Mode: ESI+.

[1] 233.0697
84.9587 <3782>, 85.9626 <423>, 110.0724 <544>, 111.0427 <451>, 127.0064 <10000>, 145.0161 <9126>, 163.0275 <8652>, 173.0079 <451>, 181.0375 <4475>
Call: Likely calcium adduct ion: CaC8H17O5+. Observed at 2.4 min.

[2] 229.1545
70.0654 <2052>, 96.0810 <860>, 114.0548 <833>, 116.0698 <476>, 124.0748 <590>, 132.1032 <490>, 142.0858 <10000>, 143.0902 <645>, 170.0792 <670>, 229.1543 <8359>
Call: Tentatively Tmap, CC(C(=O)N1CCCC1C(=O)[O-])[N+](C)(C)C (C11H21N2O3, [M]+). Observed at 0.5 min.
Ranked candidates for C11H20N2O3 [M]+: 0.60 Tmap, CC(C(=O)N1CCCC1C(=O)[O-])[N+](C)(C)C; 0.40 not listed

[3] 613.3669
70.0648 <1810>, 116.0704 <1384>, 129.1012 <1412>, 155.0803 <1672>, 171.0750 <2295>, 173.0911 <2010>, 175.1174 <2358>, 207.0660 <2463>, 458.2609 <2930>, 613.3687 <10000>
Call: C27H49N8O8+; most likely C27H48N8O8 as [M+H]+. No structure assigned. Class: Polypeptides. A better scan would help confirm this. Observed at 3.7 min.

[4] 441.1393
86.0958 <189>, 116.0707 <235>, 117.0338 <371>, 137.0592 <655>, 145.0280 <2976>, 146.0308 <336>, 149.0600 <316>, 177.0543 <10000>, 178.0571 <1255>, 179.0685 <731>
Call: Fragments: 177.0543 C10H9O3+, 145.0280 C9H5O2+. Ion formula probably C20H25O11+. Observed at 3.5 min.
Ranked candidates for C20H26O12 [M+H-H2O]+: 0.07 COc1cc(C=CC(=O)OC2C(OCC3OC(O)C(O)C3O)OC(CO)C2O)ccc1O; 0.05 COc1cc(C=CC(=O)OC2C(OCC(O)C(O)C(O)C=O)OC(CO)C2O)ccc1O; 0.04 COc1cc(C=CC(=O)OCC2OC(OC3C(O)COC(O)C3O)C(O)C2O)ccc1O; 0.04 COc1cc(C=CC(=O)OCC2OC(O)C(OC3OCC(O)C(O)C3O)C2O)ccc1O; 0.03 2'-(E)-Feruloyl-3-(arabinosylxylose), COc1cc(C=CC(=O)OC2C(OC3C(O)COC(O)C3O)OC(CO)C2O)ccc1O; 0.77 not listed

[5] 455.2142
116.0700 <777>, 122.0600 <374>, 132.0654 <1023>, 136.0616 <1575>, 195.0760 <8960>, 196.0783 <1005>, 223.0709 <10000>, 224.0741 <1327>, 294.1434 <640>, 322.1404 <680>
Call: Ion formula probably C20H31N4O8+. The call may need more than this one scan. Observed at 3.1 min.

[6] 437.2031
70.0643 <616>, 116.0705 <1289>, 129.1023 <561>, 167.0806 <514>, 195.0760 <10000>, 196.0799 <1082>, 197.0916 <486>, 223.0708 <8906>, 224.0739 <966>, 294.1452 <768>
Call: Ion formula probably C20H29N4O7+. Observed at 3.2 min.

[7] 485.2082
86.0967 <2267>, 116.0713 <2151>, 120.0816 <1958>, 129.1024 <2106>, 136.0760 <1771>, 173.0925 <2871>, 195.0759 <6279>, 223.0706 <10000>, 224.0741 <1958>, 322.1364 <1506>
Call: Fragments with one fitting formula: 136.0760 C8H10NO+, 129.1024 C6H13N2O+, 86.0967 C5H12N+. Possible markers: 136.0760 (tyrosine immonium), 86.0967 (leucine or isoleucine immonium). Observed at 3.7 min.

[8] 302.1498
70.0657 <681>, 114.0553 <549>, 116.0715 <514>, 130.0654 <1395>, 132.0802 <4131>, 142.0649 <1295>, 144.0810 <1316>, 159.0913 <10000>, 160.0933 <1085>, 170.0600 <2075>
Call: Likely trp-pro, NC(Cc1c[nH]c2ccccc12)C(=O)N1CCCC1C(=O)O or a close isomer (C16H19N3O3, [M+H]+). Class: Carboxylic acids and derivatives. Observed at 3.5 min.
Ranked candidates for C16H19N3O3 [M+H]+: 0.84 trp-pro, NC(Cc1c[nH]c2ccccc12)C(=O)N1CCCC1C(=O)O; 0.16 not listed

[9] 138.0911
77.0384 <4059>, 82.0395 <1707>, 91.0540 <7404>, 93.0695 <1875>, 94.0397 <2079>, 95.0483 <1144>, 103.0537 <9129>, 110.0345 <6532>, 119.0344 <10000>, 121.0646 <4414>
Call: Losses from the precursor: NH3 to 121.0646, H2O + NH3 to 103.0537, CH3NO to 93.0695. Ion formula C8H12NO+; adduct and structure open. Observed at 0.5 min.

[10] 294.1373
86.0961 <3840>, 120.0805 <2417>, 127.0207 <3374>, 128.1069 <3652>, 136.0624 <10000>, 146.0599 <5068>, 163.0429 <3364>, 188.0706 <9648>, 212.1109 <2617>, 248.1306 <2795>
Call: Losses from the precursor: CH2O2 to 248.1306. Fragments with one fitting formula: 128.1069 C7H14NO+, 120.0805 C8H10N+, 86.0961 C5H12N+. Possible markers: 120.0805 (phenylalanine immonium), 86.0961 (leucine or isoleucine immonium). Observed at 3.1 min.

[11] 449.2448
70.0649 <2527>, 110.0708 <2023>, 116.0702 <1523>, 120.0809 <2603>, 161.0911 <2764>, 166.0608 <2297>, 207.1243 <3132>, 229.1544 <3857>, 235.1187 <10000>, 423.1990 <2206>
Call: Likely magnesium adduct ion: MgC17H37N4O8+. Observed at 4.0 min.

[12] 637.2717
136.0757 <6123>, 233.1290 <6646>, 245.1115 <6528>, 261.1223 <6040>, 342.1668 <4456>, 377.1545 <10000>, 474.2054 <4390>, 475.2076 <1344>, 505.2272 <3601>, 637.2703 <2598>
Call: Losses from the precursor: C5H8O4 to 505.2272. C29H41N4O12+; most likely C29H40N4O12 as [M+H]+. No structure assigned. Class: Carboxylic acids and derivatives. Observed at 2.9 min.

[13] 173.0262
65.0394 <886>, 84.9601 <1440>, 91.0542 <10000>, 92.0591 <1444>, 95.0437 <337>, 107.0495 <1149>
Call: [M+H]+ of C7H8O3S; a weak lead is p-Toluenesulfonic acid, Cc1ccc(S(=O)(=O)O)cc1 or something close to it. Class: Benzene and substituted derivatives. Observed at 2.1 min.
Ranked candidates for C7H8O3S [M+H]+: 0.47 p-Toluenesulfonic acid, Cc1ccc(S(=O)(=O)O)cc1; 0.18 2-Methylbenzenesulfonic acid, Cc1ccccc1S(=O)(=O)O; 0.04 cyclohepta-1,3,6-triene-1-sulfonic acid, O=S(=O)(O)C1=CC=CCC=C1; 0.31 not listed

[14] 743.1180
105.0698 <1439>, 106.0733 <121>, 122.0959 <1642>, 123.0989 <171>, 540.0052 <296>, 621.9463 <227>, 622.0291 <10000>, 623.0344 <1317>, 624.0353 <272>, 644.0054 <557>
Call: Fragments with one fitting formula: 122.0959 C8H12N+, 105.0698 C8H9+. Observed at 1.5 min.

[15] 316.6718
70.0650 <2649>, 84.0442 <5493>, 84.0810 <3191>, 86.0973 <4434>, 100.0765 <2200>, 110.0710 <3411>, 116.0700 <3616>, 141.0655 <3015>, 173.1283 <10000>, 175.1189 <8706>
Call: Fragments with one fitting formula: 116.0700 C5H10NO2+, 110.0710 C5H8N3+, 84.0810 C5H10N+, 84.0442 C4H6NO+, 70.0650 C4H8N+. Possible markers: 110.0710 (histidine immonium), 84.0810 (lysine or pipecolate immonium), 84.0442 (glutamate or glutamine fragment). Observed at 3.0 min.

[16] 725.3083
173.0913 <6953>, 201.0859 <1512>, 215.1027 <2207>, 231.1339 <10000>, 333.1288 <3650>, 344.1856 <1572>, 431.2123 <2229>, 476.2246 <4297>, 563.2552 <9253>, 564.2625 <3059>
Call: Losses from the precursor: C6H10O5 to 563.2552. Ion formula probably C29H49N4O17+. Observed at 2.8 min.

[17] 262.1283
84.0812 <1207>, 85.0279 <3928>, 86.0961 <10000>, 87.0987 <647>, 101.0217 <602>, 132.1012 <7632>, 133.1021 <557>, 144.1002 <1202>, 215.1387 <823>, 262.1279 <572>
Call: Losses from the precursor: C6H8O6 to 86.0961. Assigned ions: 132.1012 C6H14NO2+, 86.0961 C5H12N+, 85.0279 C4H5O2+. Ion formula probably C11H20NO6+. Observed at 0.5 min.

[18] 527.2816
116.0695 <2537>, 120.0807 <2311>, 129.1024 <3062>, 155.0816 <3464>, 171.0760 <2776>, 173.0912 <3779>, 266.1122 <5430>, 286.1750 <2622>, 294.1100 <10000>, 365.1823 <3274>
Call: Ion formula probably C23H39N6O8+. Another ion of the same compound would help confirm this. Observed at 3.3 min.

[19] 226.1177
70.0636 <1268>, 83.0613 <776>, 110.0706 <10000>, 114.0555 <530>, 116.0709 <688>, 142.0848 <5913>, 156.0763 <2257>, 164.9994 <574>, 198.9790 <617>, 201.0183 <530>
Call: C10H16N3O3+; most likely C10H15N3O3 as [M+H]+. No structure assigned. Class: Carboxylic acids and derivatives. A better scan would help confirm this. Observed at 0.6 min.

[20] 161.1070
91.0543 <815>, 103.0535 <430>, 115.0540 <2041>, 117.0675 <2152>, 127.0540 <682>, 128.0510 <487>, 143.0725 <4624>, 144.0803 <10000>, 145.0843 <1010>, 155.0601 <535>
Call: Losses from the precursor: NH3 to 144.0803. Likely Tryptamine, NCCc1c[nH]c2ccccc12 (C10H12N2, [M+H]+). Class: Indoles and derivatives. Observed at 3.0 min.
Ranked candidates for C10H12N2 [M+H]+: 0.83 Tryptamine, NCCc1c[nH]c2ccccc12; 0.17 not listed

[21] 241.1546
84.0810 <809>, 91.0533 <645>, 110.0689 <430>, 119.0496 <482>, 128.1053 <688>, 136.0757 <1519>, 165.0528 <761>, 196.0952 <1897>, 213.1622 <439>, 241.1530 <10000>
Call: Ion formula C12H21N2O3+; adduct and structure open. A better scan would help confirm this. Observed at 0.7 min.

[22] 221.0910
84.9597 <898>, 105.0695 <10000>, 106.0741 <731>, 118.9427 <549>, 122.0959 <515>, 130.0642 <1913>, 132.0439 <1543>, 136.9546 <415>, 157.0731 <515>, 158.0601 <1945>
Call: Fragment formulas: 158.0601 C10H8NO+, 132.0439 C8H6NO+, 130.0642 C9H8N+, 105.0695 C8H9+. Tentatively Oxindolylalanine, NC(CC1C(=O)Nc2ccccc21)C(=O)O (C11H12N2O3, [M+H]+). Observed at 1.6 min.
Ranked candidates for C11H12N2O3 [M+H]+: 0.55 Oxindolylalanine, NC(CC1C(=O)Nc2ccccc21)C(=O)O; 0.45 not listed

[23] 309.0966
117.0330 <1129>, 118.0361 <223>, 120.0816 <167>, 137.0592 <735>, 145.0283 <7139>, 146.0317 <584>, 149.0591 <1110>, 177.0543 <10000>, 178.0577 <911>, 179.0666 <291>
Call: Losses from the precursor: C5H8O4 to 177.0543. C15H17O7+; most likely C15H16O7 as [M+H]+. No structure assigned. Class: Cinnamic acids and derivatives. Observed at 3.6 min.

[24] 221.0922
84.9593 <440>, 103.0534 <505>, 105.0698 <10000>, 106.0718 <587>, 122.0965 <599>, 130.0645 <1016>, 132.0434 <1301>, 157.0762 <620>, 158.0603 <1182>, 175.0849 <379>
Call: Tentatively Oxindolylalanine, NC(CC1C(=O)Nc2ccccc21)C(=O)O (C11H12N2O3, [M+H]+). Observed at 1.5 min.
Ranked candidates for C11H12N2O3 [M+H]+: 0.55 Oxindolylalanine, NC(CC1C(=O)Nc2ccccc21)C(=O)O; 0.45 not listed

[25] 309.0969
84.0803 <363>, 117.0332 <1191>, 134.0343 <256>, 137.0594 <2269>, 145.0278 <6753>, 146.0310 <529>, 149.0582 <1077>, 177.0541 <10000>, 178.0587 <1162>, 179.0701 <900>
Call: Losses from the precursor: C5H8O4 to 177.0541. Assigned ions: 177.0541 C10H9O3+, 145.0278 C9H5O2+, 137.0594 C8H9O2+. C15H17O7+; most likely C15H16O7 as [M+H]+. No structure assigned. Class: Cinnamic acids and derivatives. Observed at 3.6 min.

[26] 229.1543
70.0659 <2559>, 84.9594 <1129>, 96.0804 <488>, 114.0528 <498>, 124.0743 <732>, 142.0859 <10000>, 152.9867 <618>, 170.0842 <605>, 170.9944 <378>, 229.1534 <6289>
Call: Tentatively Tmap, CC(C(=O)N1CCCC1C(=O)[O-])[N+](C)(C)C (C11H21N2O3, [M]+). Class: Carboxylic acids and derivatives. A better scan would help confirm this. Observed at 0.9 min.
Ranked candidates for C11H20N2O3 [M]+: 0.65 Tmap, CC(C(=O)N1CCCC1C(=O)[O-])[N+](C)(C)C; 0.35 not listed

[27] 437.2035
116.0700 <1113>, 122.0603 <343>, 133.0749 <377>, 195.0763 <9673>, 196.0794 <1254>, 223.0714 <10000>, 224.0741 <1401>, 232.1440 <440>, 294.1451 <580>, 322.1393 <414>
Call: Ion formula probably C20H29N4O7+. Observed at 3.3 min.

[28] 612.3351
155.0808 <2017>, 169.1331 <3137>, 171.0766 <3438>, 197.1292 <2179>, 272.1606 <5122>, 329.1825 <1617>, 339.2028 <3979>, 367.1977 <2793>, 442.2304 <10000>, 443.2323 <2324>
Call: Ion formula probably C27H46N7O9+. Observed at 3.4 min.

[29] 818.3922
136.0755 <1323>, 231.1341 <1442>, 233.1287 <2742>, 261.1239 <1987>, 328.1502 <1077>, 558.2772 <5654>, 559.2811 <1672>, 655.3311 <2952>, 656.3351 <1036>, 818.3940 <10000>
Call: Peaks explained: 261.1239 C14H17N2O3+, 233.1287 C13H17N2O2+, 136.0755 C8H10NO+. Ion formula probably C38H56N7O13+. Observed at 3.3 min.

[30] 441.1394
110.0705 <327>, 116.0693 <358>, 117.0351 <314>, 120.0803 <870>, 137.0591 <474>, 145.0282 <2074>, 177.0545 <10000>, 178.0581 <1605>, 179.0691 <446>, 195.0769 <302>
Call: Ion formula probably C20H25O11+. Observed at 3.5 min.
Ranked candidates for C20H26O12 [M+H-H2O]+: 0.07 COc1cc(C=CC(=O)OC2C(OCC3OC(O)C(O)C3O)OC(CO)C2O)ccc1O; 0.05 COc1cc(C=CC(=O)OC2C(OCC(O)C(O)C(O)C=O)OC(CO)C2O)ccc1O; 0.04 COc1cc(C=CC(=O)OCC2OC(OC3C(O)COC(O)C3O)C(O)C2O)ccc1O; 0.04 COc1cc(C=CC(=O)OCC2OC(O)C(OC3OCC(O)C(O)C3O)C2O)ccc1O; 0.03 2'-(E)-Feruloyl-3-(arabinosylxylose), COc1cc(C=CC(=O)OC2C(OC3C(O)COC(O)C3O)OC(CO)C2O)ccc1O; 0.77 not listed

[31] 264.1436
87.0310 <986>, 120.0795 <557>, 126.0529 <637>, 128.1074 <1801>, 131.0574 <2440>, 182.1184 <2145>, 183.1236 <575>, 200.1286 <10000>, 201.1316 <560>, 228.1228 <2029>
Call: Losses from the precursor: 2 H2O to 228.1228. C11H22NO6+; most likely C11H21NO6 as [M+H]+. No structure assigned. A better scan would help confirm this. Observed at 0.9 min.
Ranked candidates for C11H21NO6 [M+H]+: 0.18 CC(C)CC(NCC(=O)C(O)C(O)CO)C(=O)O; 0.06 CC(C)CC(NCC1(O)OCC(O)C1O)C(=O)O (in silico); 0.76 not listed

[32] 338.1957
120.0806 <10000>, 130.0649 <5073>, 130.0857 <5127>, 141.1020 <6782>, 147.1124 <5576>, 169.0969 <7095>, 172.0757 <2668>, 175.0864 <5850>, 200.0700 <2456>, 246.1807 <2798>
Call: Fragments with one fitting formula: 147.1124 C6H15N2O2+, 141.1020 C7H13N2O+, 130.0649 C9H8N+, 120.0806 C8H10N+. Possible markers: 130.0649 (indole methylene), 120.0806 (phenylalanine immonium). Observed at 3.3 min.

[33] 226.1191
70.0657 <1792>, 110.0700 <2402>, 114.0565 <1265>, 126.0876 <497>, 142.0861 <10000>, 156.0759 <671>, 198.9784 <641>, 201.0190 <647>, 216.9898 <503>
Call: C10H16N3O3+; most likely C10H15N3O3 as [M+H]+. No structure assigned. A better scan would help confirm this. Observed at 0.7 min.

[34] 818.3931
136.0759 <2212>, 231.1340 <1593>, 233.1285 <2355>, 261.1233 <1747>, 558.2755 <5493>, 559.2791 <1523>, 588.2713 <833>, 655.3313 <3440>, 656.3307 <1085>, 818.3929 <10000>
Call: Main product ions: 558.2755 C24H40N5O10+, 233.1285 C13H17N2O2+. Ion formula probably C38H56N7O13+. Observed at 3.2 min.

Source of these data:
Species: Acinonyx jubatus
Mass spectrometer: maXis
Method: C18 positive ESI maXis
Health: unhealthy
Material: feces
Time: Pre-transition
Treatment: diet change to new meat diet
Study: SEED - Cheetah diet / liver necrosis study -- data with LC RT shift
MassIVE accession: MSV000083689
